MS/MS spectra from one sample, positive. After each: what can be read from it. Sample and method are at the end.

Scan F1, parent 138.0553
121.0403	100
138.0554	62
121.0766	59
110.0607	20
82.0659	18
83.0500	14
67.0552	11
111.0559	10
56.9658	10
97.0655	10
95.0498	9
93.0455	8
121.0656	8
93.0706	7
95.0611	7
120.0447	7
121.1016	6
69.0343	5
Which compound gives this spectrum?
Tentative composition C7H8NO2+. Much of the strong signal is not assigned to this ion. Elutes at 1041 s.

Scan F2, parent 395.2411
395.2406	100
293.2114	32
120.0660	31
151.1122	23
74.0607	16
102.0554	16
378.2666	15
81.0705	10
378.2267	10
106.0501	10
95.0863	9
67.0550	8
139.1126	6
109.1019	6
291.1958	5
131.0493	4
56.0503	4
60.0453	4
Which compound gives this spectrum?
Tentative composition C20H36NaO6+. The call may need more than this one scan. Elutes at 1032 s.

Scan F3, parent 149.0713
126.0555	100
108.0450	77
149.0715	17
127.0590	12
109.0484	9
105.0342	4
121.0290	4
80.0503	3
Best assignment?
Tentative composition C8H9N2O+. Much of the strong signal is not assigned to this ion. Elutes at 1038 s.

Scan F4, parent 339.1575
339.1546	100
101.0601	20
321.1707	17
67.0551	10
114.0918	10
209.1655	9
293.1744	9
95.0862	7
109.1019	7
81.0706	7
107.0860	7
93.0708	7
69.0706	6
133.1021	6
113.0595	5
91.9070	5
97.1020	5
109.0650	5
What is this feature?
Low-mass fragments fit 133.1021 C10H13+, 114.0918 C6H12NO+, 109.1019 C8H13+, 109.0650 C7H9O+, 107.0860 C8H11+, 101.0601 C5H9O2+, 97.1020 C7H13+, 95.0862 C7H11+, 93.0708 C7H9+, 81.0706 C6H9+, 69.0706 C5H9+, 67.0551 C5H7+. Elutes at 1039 s.

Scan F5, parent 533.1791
533.1798	100	C28H30NaO9+ (precursor)
371.1265	19	C22H20NaO4+
372.1302	5
185.0425	1	C6H10NaO5+
370.1191	1
123.0423	1
172.1902	1
What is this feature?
Tentative composition C28H30NaO9+. Elutes at 1029 s.

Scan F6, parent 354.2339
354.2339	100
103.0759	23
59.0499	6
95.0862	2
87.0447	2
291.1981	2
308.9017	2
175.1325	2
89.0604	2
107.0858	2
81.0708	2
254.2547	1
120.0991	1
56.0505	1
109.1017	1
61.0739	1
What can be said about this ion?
Low-mass fragments fit 107.0858 C8H11+, 103.0759 C5H11O2+, 95.0862 C7H11+, 89.0604 C4H9O2+, 87.0447 C4H7O2+, 59.0499 C3H7O+. Elutes at 1033 s.

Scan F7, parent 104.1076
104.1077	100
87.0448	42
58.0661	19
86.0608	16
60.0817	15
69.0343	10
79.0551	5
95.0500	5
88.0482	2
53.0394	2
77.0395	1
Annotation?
The ion is C5H14NO+. Elutes at 1036 s.

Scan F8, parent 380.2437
106.0506	100	C3H8NO3+
380.2437	88	C21H34NO5+ (precursor)
60.0454	62	C2H6NO+
275.2010	59
362.2325	47
243.1025	38
139.0391	34	C7H7O3+
107.0860	28	C8H11+
88.0401	26	C3H6NO2+
247.2067	25	C17H27O+
255.1012	23
105.0706	14	C8H9+
79.0550	14	C6H7+
67.0550	12	C5H7+
93.0706	12	C7H9+
91.0549	11	C7H7+
81.0706	11	C6H9+
194.1186	11	C11H16NO2+
Annotation?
Tentative composition C21H34NO5+. Elutes at 1036 s.

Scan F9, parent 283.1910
81.0707	100	C6H9+
139.1122	76	C9H15O+
265.1806	74	C16H25O3+ loss of H2O
283.1921	70	C16H27O4+ (precursor)
71.0864	65	C5H11+
99.0811	62	C6H11O+
247.1700	48	C16H23O2+ loss of 2 H2O
89.0604	41
114.9619	40
95.0863	36	C7H11+
151.1122	30	C10H15O+
145.0862	25	C7H13O3+
149.0966	24	C10H13O+
79.0549	23	C6H7+
69.0707	23	C5H9+
266.1843	21
155.1072	21	C9H15O2+
93.0705	20	C7H9+
Identity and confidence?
A weak lead: FA 16:3;O2, C16H26O4, [M+H]+. Elutes at 1038 s.

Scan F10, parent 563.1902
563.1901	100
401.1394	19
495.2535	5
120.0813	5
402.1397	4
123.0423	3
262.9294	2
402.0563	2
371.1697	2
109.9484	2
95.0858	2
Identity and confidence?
Mass differences fit C6H10O5 to 401.1394. Low-mass fragments fit 120.0813 C8H10N+, 95.0858 C7H11+. Possible markers: 120.0813 (phenylalanine immonium). Elutes at 1032 s.

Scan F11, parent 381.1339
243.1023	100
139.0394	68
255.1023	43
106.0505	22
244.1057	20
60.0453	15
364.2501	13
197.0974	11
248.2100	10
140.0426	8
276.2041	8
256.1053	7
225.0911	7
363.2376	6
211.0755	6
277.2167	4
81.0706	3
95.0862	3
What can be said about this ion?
Low-mass fragments fit 139.0394 C7H7O3+, 106.0505 C3H8NO3+. Elutes at 1033 s.

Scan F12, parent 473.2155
473.2158	100	C24H34NaO8+ (precursor)
311.1626	8	C18H24NaO3+
311.2205	2
185.0427	1	C6H10NaO5+
129.0315	1	C7H6NaO+
204.1135	1
81.0711	1	C6H9+
72.0814	1
95.8541	1
Identity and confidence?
Likely formula C24H34O8 ([M+Na]+, ion C24H34NaO8+). Elutes at 1034 s.

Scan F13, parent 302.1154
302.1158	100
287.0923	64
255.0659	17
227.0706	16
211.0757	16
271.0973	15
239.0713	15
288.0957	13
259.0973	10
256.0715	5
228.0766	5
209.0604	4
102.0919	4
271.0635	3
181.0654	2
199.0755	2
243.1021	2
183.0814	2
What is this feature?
Reads as metal adduct ion. Elutes at 1036 s.

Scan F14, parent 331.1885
331.1885	100	C18H28NaO4+ (precursor)
98.9846	16
107.0495	10	C7H7O+
74.0609	3
245.0790	2	C12H14NaO4+ loss of C6H14
106.0509	2
121.1020	2	C9H13+
105.0706	2	C8H9+
93.0707	2	C7H9+
95.0863	2	C7H11+
131.0854	2	C10H11+
60.0451	2
286.1929	2	C17H27NaO2+•
65.8852	2
53.0393	2	C4H5+
What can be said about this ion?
Tentative composition C18H28NaO4+. Elutes at 1037 s.

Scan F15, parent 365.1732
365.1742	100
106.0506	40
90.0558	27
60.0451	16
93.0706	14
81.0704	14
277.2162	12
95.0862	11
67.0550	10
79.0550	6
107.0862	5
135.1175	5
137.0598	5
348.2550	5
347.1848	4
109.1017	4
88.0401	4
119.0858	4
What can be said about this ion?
The ion is C18H30KO5+. This ion alone may not settle the call. Elutes at 1034 s.

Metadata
Organism: Cyrtopodium glutiniferum
Acquired on: Q Exactive Plus
Preparation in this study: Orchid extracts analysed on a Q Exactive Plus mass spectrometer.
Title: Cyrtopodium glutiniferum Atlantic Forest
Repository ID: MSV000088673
